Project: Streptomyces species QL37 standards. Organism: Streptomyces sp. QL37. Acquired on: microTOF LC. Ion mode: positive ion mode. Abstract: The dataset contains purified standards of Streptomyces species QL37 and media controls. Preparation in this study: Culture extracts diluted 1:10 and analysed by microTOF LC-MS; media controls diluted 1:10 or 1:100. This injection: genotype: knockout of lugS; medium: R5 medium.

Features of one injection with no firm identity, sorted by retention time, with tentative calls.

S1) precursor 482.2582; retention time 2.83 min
105.0678		257
131.0832		268
143.0853		338 C11H11+
145.0936		197
195.1117		210
207.1163		246 C16H15+
219.1170		190 C17H15+
221.1273		204
341.1783		209 C21H25O4+
381.2053		302 C24H29O4+
422.2328		202 C26H32NO4+
446.2357		206 C28H32NO4+
464.2443		532 C28H34NO5+
482.2575		999 C28H36NO6+ (precursor)
Interpretation: Tentative composition C28H36NO6+.

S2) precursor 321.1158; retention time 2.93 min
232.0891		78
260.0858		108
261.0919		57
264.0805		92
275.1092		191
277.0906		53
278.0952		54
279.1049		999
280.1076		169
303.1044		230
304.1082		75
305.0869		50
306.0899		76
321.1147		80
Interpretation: Likely iron adduct ion: FeC16H25O3+.

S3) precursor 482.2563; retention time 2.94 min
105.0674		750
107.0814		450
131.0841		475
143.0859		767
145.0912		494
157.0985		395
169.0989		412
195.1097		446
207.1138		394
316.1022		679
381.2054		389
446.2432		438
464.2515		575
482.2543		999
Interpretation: Tentative composition C28H36NO6+. A better scan would help confirm this.

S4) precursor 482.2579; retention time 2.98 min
105.0679		365
131.0831		292
143.0844		325 C11H11+
195.1113		256
207.1159		296 C16H15+
233.1289		231
249.1271		271 C18H17O+
261.1374		250
381.2039		320 C24H29O4+
428.2250		272 C28H30NO3+
446.2348		309 C28H32NO4+
464.2460		729 C28H34NO5+
465.2449		251
482.2568		999 C28H36NO6+ (precursor)
Interpretation: Tentative composition C28H36NO6+.

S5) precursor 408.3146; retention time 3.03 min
159.1165		100 C12H15+
185.1305		96 C14H17+
199.1495		155 C15H19+
209.1344		240 C16H17+
211.1496		120 C16H19+
213.1642		194 C16H21+
227.1546		195
295.2329		95
319.2458		440
320.2480		115
337.2570		999
338.2596		241
354.2828		965 C24H36NO+
355.2826		237 C21H39O4+
Interpretation: Tentatively CC(CCC(N)=O)C1CCC2C3C(O)CC4CC(O)CCC4(C)C3CC(O)C12C or a related isomer (C24H41NO4, [M+H]+).
Structure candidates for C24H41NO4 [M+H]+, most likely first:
CC(CCC(N)=O)C1CCC2C3C(O)CC4CC(O)CCC4(C)C3CC(O)C12C 41%
CC(CCC(=O)O)C1CCC2C3C(O)CC4CC(N)CCC4(C)C3CC(O)C12C 7%
something else 52%

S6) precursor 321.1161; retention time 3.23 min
232.0896		110
245.0939		41 C18H13O+
260.0862		554
261.0889		95
271.0782		677 C19H11O2+
272.0835		258
273.0766		59
275.1098		665 C19H15O2+
276.1112		130
285.0930		31
288.0798		315
289.0855		134
303.1051		999
304.1067		233
Interpretation: Ion C20H17O4+, likely [M+H]+ of C20H16O4; structure open.

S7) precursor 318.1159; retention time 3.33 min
246.0912		27
247.1006		85
248.1028		22
258.0914		30
274.0883		93 C18H12NO2+
275.0953		110
276.0962		20
290.1203		999 C19H16NO2+
291.1220		194
292.1238		15
303.1029		12
318.1134		130 C20H16NO3+ (precursor)
Interpretation: The ion is C20H16NO3+. A better scan would help confirm this.

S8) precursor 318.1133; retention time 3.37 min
246.0918		28
247.0992		96
248.0957		27
258.0894		41 C18H12NO+
271.0769		23
274.0869		110 C18H12NO2+
275.0952		122
276.0919		32
277.0869		15
290.1190		999 C19H16NO2+
291.1174		234
292.1159		25
303.1009		46
318.1124		112 C20H16NO3+ (precursor)
Interpretation: Ion C20H16NO3+, likely [M+H]+ of C20H15NO3; structure open. A better scan would help confirm this.
